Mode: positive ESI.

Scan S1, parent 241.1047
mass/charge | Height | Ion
241.1048 | 100 | C10H18NaO5+ (precursor)
87.0442 | 14 | C4H7O2+
175.0966 | 14 | C8H15O4+
99.0442 | 7 | C5H7O2+
95.0491 | 5 | C6H7O+
84.0444 | 4 | 
223.1324 | 3 | 
223.0957 | 3 | 
121.0649 | 3 | C8H9O+
97.0650 | 3 | C6H9O+
111.0806 | 3 | C7H11O+
124.0392 | 3 | 
71.0494 | 2 | C4H7O+
181.0863 | 2 | C10H13O3+
109.0648 | 2 | C7H9O+
205.1223 | 2 | 
137.0962 | 2 | C9H13O+
107.0855 | 2 | C8H11+
ID: Ion formula probably C10H18NaO5+. This scan alone may not settle the call. Observed at 0.6 min.

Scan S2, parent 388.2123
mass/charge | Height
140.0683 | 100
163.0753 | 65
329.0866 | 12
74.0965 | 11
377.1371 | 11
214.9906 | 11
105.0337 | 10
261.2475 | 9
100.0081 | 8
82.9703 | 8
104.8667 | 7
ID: Ion formula probably C22H30NO5+. This scan alone may not settle the call. Much of the strong signal is not assigned to this ion. Observed at 0.6 min.

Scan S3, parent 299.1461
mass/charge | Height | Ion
299.1463 | 100 | C13H24NaO6+ (precursor)
87.0442 | 10 | C4H7O2+
219.1223 | 5 | C10H19O5+
167.0699 | 3 | 
187.0279 | 3 | 
131.0702 | 3 | C6H11O3+
281.1359 | 3 | C13H22NaO5+
241.1052 | 3 | C10H18NaO5+
95.0493 | 1 | C6H7O+
99.0440 | 1 | C5H7O2+
237.1331 | 1 | C10H21O6+
95.0857 | 1 | C7H11+
89.0596 | 1 | C4H9O2+
107.0490 | 1 | C7H7O+
205.0376 | 1 | 
133.0867 | 1 | 
165.0544 | 1 | 
189.0437 | 1 | 
ID: Ion formula probably C13H24NaO6+. This scan alone may not settle the call. Observed at 0.7 min.

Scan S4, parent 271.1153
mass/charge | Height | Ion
271.1150 | 100 | C11H20NaO6+ (precursor)
87.0441 | 21 | C4H7O2+
239.0889 | 5 | C10H16NaO5+
201.0429 | 4 | 
131.0703 | 4 | C6H11O3+
219.1227 | 3 | C10H19O5+
253.1052 | 2 | C11H18NaO5+
99.0440 | 2 | C5H7O2+
81.0701 | 1 | C6H9+
95.0853 | 1 | C7H11+
103.0391 | 1 | C4H7O3+
95.0492 | 1 | C6H7O+
192.0363 | 1 | 
119.0856 | 1 | C9H11+
109.1014 | 1 | C8H13+
69.0702 | 1 | C5H9+
85.0282 | 1 | C4H5O2+
151.0756 | 1 | C9H11O2+
ID: Likely formula C11H20O6 ([M+Na]+, ion C11H20NaO6+). This scan alone may not settle the call. Observed at 0.8 min.

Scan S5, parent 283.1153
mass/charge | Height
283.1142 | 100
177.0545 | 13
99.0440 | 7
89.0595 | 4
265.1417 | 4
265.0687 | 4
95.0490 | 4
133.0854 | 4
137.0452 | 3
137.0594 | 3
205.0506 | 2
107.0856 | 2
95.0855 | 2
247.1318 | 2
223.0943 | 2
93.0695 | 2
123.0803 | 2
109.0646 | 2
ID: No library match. No confident formula. Precursor loses C2H4O2 to 223.0943. Small ions: 107.0856 C8H11+, 95.0855 C7H11+, 93.0695 C7H9+, 89.0595 C4H9O2+. Commonly read as 89.0595 (polyethylene glycol unit), though other structures fit. Observed at 0.5 min.

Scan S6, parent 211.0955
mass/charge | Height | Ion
149.0598 | 100 | C9H9O2+
105.0335 | 54 | C7H5O+
167.0704 | 37 | C9H11O3+
211.0944 | 26 | C11H15O4+ (precursor)
150.0632 | 11 | 
181.0860 | 6 | C10H13O3+
187.0278 | 5 | 
106.0369 | 5 | 
99.0440 | 4 | C5H7O2+
95.0491 | 4 | C6H7O+
ID: [M+H]+ of C11H14O4; a weak lead is 2-(2-Hydroxyethoxy)ethyl benzoate, O=C(OCCOCCO)c1ccccc1 or something close to it. Likely class: Benzene and substituted derivatives. Observed at 0.7 min.
Structure candidates for C11H14O4 [M+H]+, most likely first: 2-(2-Hydroxyethoxy)ethyl benzoate, O=C(OCCOCCO)c1ccccc1 (0.42) | none of these (0.58)

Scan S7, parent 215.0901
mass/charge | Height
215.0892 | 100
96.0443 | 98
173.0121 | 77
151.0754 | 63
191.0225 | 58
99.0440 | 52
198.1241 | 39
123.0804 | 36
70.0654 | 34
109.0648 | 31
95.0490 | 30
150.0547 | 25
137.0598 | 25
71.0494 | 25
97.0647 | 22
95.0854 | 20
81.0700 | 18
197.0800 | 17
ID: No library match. No confident formula. Precursor loses H2O to 197.0800, CH2O2 + H2O to 151.0754. Small ions: 95.0854 C7H11+, 81.0700 C6H9+, 70.0654 C4H8N+. Commonly read as 70.0654 (proline immonium), though other structures fit. Observed at 0.4 min.

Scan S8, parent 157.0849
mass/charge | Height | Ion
97.0284 | 100 | C5H5O2+
99.0440 | 67 | C5H7O2+
157.0838 | 42 | 
97.0648 | 40 | C6H9O+
71.0494 | 30 | C4H7O+
125.0025 | 27 | 
69.0702 | 23 | C5H9+
111.0804 | 21 | C7H11O+
139.0754 | 14 | C8H11O2+
106.9920 | 12 | 
97.0076 | 10 | 
87.0441 | 10 | C4H7O2+
70.0654 | 8 | 
83.0492 | 8 | C5H7O+
93.0699 | 7 | C7H9+
111.0442 | 7 | C6H7O2+
115.0754 | 7 | C6H11O2+
98.0317 | 6 | 
ID: Likely formula C8H12O3 ([M+H]+, ion C8H13O3+). Observed at 0.6 min.

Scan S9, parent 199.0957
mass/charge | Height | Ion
95.0491 | 100 | C6H7O+
164.0704 | 77 | 
123.0441 | 72 | C7H7O2+
139.0754 | 62 | C8H11O2+
99.0440 | 57 | C5H7O2+
140.0468 | 49 | C7H8O3+•
135.0804 | 48 | 
199.0947 | 40 | C10H15O4+ (precursor)
181.0856 | 40 | C10H13O3+
163.0753 | 39 | C10H11O2+
136.0755 | 37 | 
86.0601 | 33 | 
153.0910 | 30 | C9H13O2+
93.0699 | 30 | C7H9+
149.0233 | 26 | 
109.0648 | 25 | C7H9O+
111.0805 | 24 | C7H11O+
97.0285 | 24 | C5H5O2+
ID: Likely formula C10H14O4 ([M+H]+, ion C10H15O4+). Observed at 0.8 min.

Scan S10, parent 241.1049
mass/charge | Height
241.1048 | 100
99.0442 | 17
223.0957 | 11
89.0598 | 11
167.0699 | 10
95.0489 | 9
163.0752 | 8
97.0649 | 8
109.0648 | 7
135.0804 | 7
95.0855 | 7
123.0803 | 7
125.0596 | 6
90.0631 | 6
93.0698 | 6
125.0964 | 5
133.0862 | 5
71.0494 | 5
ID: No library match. No confident formula. Precursor loses H2O to 223.0957. Small ions: 95.0855 C7H11+, 89.0598 C4H9O2+. Commonly read as 89.0598 (polyethylene glycol unit), though other structures fit. Observed at 0.8 min.

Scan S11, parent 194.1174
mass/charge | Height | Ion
194.1175 | 100 | C11H16NO2+ (precursor)
135.0440 | 58 | C8H7O2+
58.0656 | 15 | C3H8N+
135.0803 | 14 | 
165.0546 | 13 | 
89.0598 | 10 | 
138.0663 | 10 | 
149.0959 | 9 | C10H13O+
107.0491 | 8 | C7H7O+
149.0600 | 8 | C9H9O2+
107.0855 | 8 | C8H11+
153.0547 | 6 | 
125.0596 | 6 | C7H9O2+
121.0648 | 5 | C8H9O+
177.0543 | 5 | 
177.0906 | 5 | C11H13O2+
95.0490 | 5 | C6H7O+
93.0699 | 5 | C7H9+
ID: Likely formula C11H15NO2 ([M+H]+, ion C11H16NO2+). Observed at 0.8 min.

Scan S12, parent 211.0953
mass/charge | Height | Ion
149.0598 | 100 | C9H9O2+
105.0335 | 59 | C7H5O+
211.0941 | 41 | C11H15O4+ (precursor)
89.0597 | 33 | C4H9O2+
195.1227 | 22 | 
133.0860 | 16 | 
150.0632 | 11 | 
137.0598 | 8 | C8H9O2+
167.0702 | 7 | C9H11O3+
95.0491 | 5 | C6H7O+
106.0369 | 5 | 
99.0441 | 5 | C5H7O2+
126.0549 | 4 | 
87.0440 | 4 | C4H7O2+
ID: Ion formula probably C11H15O4+. This scan alone may not settle the call. Observed at 0.5 min.
Structure candidates for C11H14O4 [M+H]+, most likely first: 2-(2-Hydroxyethoxy)ethyl benzoate, O=C(OCCOCCO)c1ccccc1 (0.39) | none of these (0.61)

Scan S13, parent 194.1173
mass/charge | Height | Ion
194.1175 | 100 | C11H16NO2+ (precursor)
135.0440 | 36 | C8H7O2+
108.0807 | 18 | C7H10N+
87.0441 | 13 | C4H7O2+
58.0656 | 12 | C3H8N+
99.0440 | 10 | C5H7O2+
107.0855 | 7 | C8H11+
173.0120 | 7 | 
135.0804 | 6 | 
191.0224 | 6 | 
149.0963 | 5 | C10H13O+
89.0597 | 5 | 
138.0660 | 4 | 
176.1070 | 3 | C11H14NO+
56.9652 | 3 | 
107.0491 | 3 | C7H7O+
59.0495 | 3 | C3H7O+
71.0494 | 3 | C4H7O+
ID: Likely formula C11H15NO2 ([M+H]+, ion C11H16NO2+). Observed at 0.4 min.

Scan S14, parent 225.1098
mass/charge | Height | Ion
225.1099 | 100 | C10H18NaO4+ (precursor)
206.0789 | 5 | 
207.1382 | 3 | 
207.0993 | 2 | C10H16NaO3+
95.0492 | 2 | C6H7O+
99.0441 | 2 | C5H7O2+
203.0002 | 2 | 
123.0801 | 1 | 
130.9792 | 1 | 
179.0700 | 1 | 
139.0752 | 1 | C8H11O2+
109.0649 | 1 | C7H9O+
137.0959 | 1 | C9H13O+
167.0703 | 1 | 
149.0961 | 1 | C10H13O+
183.0135 | 1 | 
123.0440 | 1 | C7H7O2+
121.1013 | 1 | 
ID: Likely formula C10H18O4 ([M+Na]+, ion C10H18NaO4+). Observed at 0.7 min.

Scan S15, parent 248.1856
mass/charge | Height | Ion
215.0894 | 100 | 
155.1066 | 82 | C9H15O2+
167.1068 | 79 | C10H15O2+
185.1174 | 75 | C10H17O3+
109.0649 | 57 | C7H9O+
195.1017 | 52 | 
127.0753 | 47 | C7H11O2+
125.0962 | 26 | 
85.0648 | 25 | C5H9O+
95.0856 | 24 | C7H11+
121.1011 | 22 | 
149.0961 | 21 | C10H13O+
97.0646 | 21 | C6H9O+
177.0917 | 19 | 
107.0856 | 18 | C8H11+
125.0597 | 17 | C7H9O2+
99.0441 | 16 | C5H7O2+
213.1124 | 15 | 
ID: Ion formula probably C12H26NO4+. Observed at 0.7 min.

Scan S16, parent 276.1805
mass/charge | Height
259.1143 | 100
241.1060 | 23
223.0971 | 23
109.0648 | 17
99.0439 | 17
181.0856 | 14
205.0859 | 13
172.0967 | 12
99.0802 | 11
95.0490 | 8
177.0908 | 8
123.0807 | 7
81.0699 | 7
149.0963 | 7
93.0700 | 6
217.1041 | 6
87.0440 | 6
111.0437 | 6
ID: Ion formula probably C13H26NO5+. This ion alone may not settle the call. Observed at 1.0 min.

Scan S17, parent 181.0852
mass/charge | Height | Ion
136.0756 | 100 | 
99.0440 | 80 | C5H7O2+
163.0754 | 74 | C10H11O2+
181.0849 | 74 | C10H13O3+ (precursor)
135.0803 | 72 | 
164.0699 | 61 | 
123.0437 | 46 | C7H7O2+
95.0491 | 42 | C6H7O+
139.0753 | 28 | C8H11O2+
121.0647 | 28 | C8H9O+
93.0699 | 28 | C7H9+
71.0494 | 21 | C4H7O+
107.0855 | 20 | C8H11+
111.0441 | 16 | C6H7O2+
117.0698 | 13 | C9H9+
108.0443 | 12 | 
121.1012 | 12 | 
137.0600 | 11 | C8H9O2+
ID: Ion formula C10H13O3+; adduct and structure open. This scan alone may not settle the call. Observed at 0.8 min.

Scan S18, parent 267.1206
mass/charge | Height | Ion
267.1206 | 100 | C12H20NaO5+ (precursor)
209.0788 | 15 | C9H14NaO4+
209.1174 | 13 | C12H17O3+
99.0441 | 12 | C5H7O2+
249.1495 | 10 | 
125.0598 | 7 | C7H9O2+
191.1067 | 7 | C12H15O2+
97.0649 | 7 | C6H9O+
109.0649 | 6 | C7H9O+
59.0496 | 6 | C3H7O+
149.0965 | 5 | C10H13O+
93.0699 | 5 | C7H9+
123.0800 | 4 | 
71.0496 | 3 | C4H7O+
167.1067 | 3 | C10H15O2+
107.0856 | 3 | C8H11+
83.0494 | 3 | C5H7O+
95.0856 | 3 | C7H11+
ID: Ion formula probably C12H20NaO5+. Observed at 0.7 min.

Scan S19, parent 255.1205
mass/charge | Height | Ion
255.1200 | 100 | C11H20NaO5+ (precursor)
89.0597 | 100 | C4H9O2+
133.0859 | 61 | 
239.1488 | 58 | 
177.1123 | 9 | C8H17O4+
87.0441 | 7 | C4H7O2+
151.0962 | 6 | C6H15O4+
237.1107 | 5 | C11H18NaO4+
ID: Likely formula C11H20O5 ([M+Na]+, ion C11H20NaO5+). This scan alone may not settle the call. Observed at 0.8 min.

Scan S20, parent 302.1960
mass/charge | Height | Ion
302.1954 | 100 | C15H28NO5+ (precursor)
202.1073 | 80 | C9H16NO4+
151.0390 | 49 | C8H7O3+
162.0762 | 22 | C6H12NO4+
123.0440 | 22 | C7H7O2+
145.0495 | 21 | C6H9O4+
139.0386 | 20 | C7H7O3+
89.0234 | 20 | C3H5O3+
177.0546 | 10 | 
147.0436 | 10 | C9H7O2+
85.0283 | 9 | C4H5O2+
137.0596 | 9 | C8H9O2+
102.0914 | 8 | C5H12NO+
85.0648 | 8 | C5H9O+
173.0119 | 7 | 
165.0542 | 7 | C9H9O3+
163.0384 | 7 | C9H7O3+
97.0648 | 6 | C6H9O+
ID: Ion formula probably C15H28NO5+. Observed at 0.5 min.
Structure candidates for C15H27NO5 [M+H]+, most likely first: CC1(C)CC(O)CC(C)(C)N1CCOC(=O)CCC(=O)O (0.22) | CC1(C)CC(O)CC(C)(C)N1CCOC(=O)CCOC=O (0.08) | none of these (0.70)

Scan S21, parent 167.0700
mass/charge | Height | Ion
167.0703 | 100 | C9H11O3+ (precursor)
84.9598 | 42 | 
121.0648 | 29 | C8H9O+
149.0599 | 26 | C9H9O2+
84.0445 | 22 | 
109.0648 | 21 | C7H9O+
93.0699 | 21 | C7H9+
107.0855 | 19 | 
125.0598 | 18 | C7H9O2+
79.0544 | 14 | C6H7+
107.0492 | 11 | C7H7O+
149.0962 | 11 | 
85.0649 | 11 | C5H9O+
123.0440 | 9 | C7H7O2+
121.1013 | 9 | 
85.0285 | 9 | C4H5O2+
139.0753 | 9 | C8H11O2+
81.0700 | 9 | C6H9+
ID: Likely formula C9H10O3 ([M+H]+, ion C9H11O3+). Observed at 0.6 min.
Structure candidates for C9H10O3 [M+H]+, most likely first: 3-(4-hydroxyphenyl)propionic acid, O=C(O)CCc1ccc(O)cc1 (0.08) | 4a-methyl-4,6-dihydro-3H-cyclopenta[b]pyran-2,5-dione, CC12CCC(=O)OC1=CCC2=O (0.04) | 6-methyl-3a,4,5,7a-tetrahydro-2-benzofuran-1,3-dione, CC1=CC2C(=O)OC(=O)C2CC1 (0.04) | 4,6,7,8-tetrahydro-3H-chromene-2,5-dione, O=C1CCC2=C(CCCC2=O)O1 (0.04) | 6-methyl-3,3a,7,7a-tetrahydro-1-benzofuran-2,4-dione, CC1=CC(=O)C2CC(=O)OC2C1 (0.03) | none of these (0.77)

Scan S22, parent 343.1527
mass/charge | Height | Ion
163.0754 | 100 | C10H11O2+
105.0335 | 73 | C7H5O+
164.0785 | 10 | 
140.0681 | 6 | 
106.0371 | 4 | 
ID: [M+H]+ of C20H22O5; best candidate, uncertain: Di(propylene glycol) dibenzoate, CC(COCC(C)OC(=O)c1ccccc1)OC(=O)c1ccccc1. Likely class: Benzene and substituted derivatives. Observed at 0.8 min.
Structure candidates for C20H22O5 [M+H]+, most likely first: Di(propylene glycol) dibenzoate, CC(COCC(C)OC(=O)c1ccccc1)OC(=O)c1ccccc1 (0.61) | 2-(2-benzoyloxypropoxy)propyl benzoate, CC(COC(=O)c1ccccc1)OCC(C)OC(=O)c1ccccc1 (0.11) | 3-(3-benzoyloxypropoxy)propyl benzoate, O=C(OCCCOCCCOC(=O)c1ccccc1)c1ccccc1 (0.10) | 2-(1-benzoyloxypropan-2-yloxy)propyl benzoate, CC(COC(=O)c1ccccc1)OC(C)COC(=O)c1ccccc1 (0.09) | none of these (0.09)

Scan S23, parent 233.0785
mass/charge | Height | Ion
233.0782 | 100 | C11H14NaO4+ (precursor)
199.0965 | 54 | 
95.0491 | 53 | C6H7O+
97.0648 | 46 | C6H9O+
153.0909 | 38 | C9H13O2+
87.0441 | 32 | C4H7O2+
141.0914 | 28 | C8H13O2+
109.0647 | 27 | C7H9O+
123.0803 | 25 | 
99.0440 | 23 | C5H7O2+
151.0755 | 23 | C9H11O2+
197.0801 | 21 | C10H13O4+
95.0856 | 21 | C7H11+
81.0700 | 20 | C6H9+
181.0861 | 19 | C10H13O3+
139.0752 | 18 | C8H11O2+
215.0367 | 15 | 
98.0683 | 15 | 
ID: Ion formula probably C11H14NaO4+. This scan alone may not settle the call. Observed at 1.0 min.

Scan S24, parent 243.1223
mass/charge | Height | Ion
126.0550 | 100 | 
243.1213 | 29 | C12H19O5+ (precursor)
95.0491 | 22 | C6H7O+
179.0703 | 17 | C10H11O3+
99.0441 | 17 | C5H7O2+
87.0441 | 17 | C4H7O2+
157.0171 | 16 | 
175.0965 | 15 | C8H15O4+
109.0647 | 13 | C7H9O+
84.9598 | 11 | 
123.0805 | 11 | 
149.0964 | 10 | C10H13O+
81.0700 | 10 | C6H9+
207.1010 | 10 | C12H15O3+
165.0913 | 9 | C10H13O2+
203.0230 | 9 | 
201.0435 | 9 | 
175.0275 | 8 | 
ID: Ion formula probably C12H19O5+. This scan alone may not settle the call. Observed at 0.7 min.

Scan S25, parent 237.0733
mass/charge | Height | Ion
237.0736 | 100 | C10H14NaO5+ (precursor)
155.1068 | 48 | 
87.0441 | 25 | C4H7O2+
97.0649 | 15 | C6H9O+
213.0243 | 15 | 
99.0440 | 13 | C5H7O2+
95.0491 | 10 | C6H7O+
139.0753 | 9 | C8H11O2+
219.1027 | 9 | 
121.0646 | 8 | C8H9O+
69.0700 | 8 | C5H9+
173.1165 | 8 | 
125.0596 | 6 | C7H9O2+
81.0702 | 5 | C6H9+
59.0496 | 5 | C3H7O+
95.0855 | 5 | C7H11+
156.1104 | 5 | 
192.1023 | 5 | 
ID: Likely formula C10H14O5 ([M+Na]+, ion C10H14NaO5+). This scan alone may not settle the call. Observed at 0.7 min.

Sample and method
Organism: Homo sapiens
Instrument: Q Exactive
Sample: time: day 4; material: oral cavity swab; extract: ethanol-water (9:1); method: C18 reverse phase, positive ESI, Q Exactive
Keywords: SEED, untargeted metabolomics, fecal
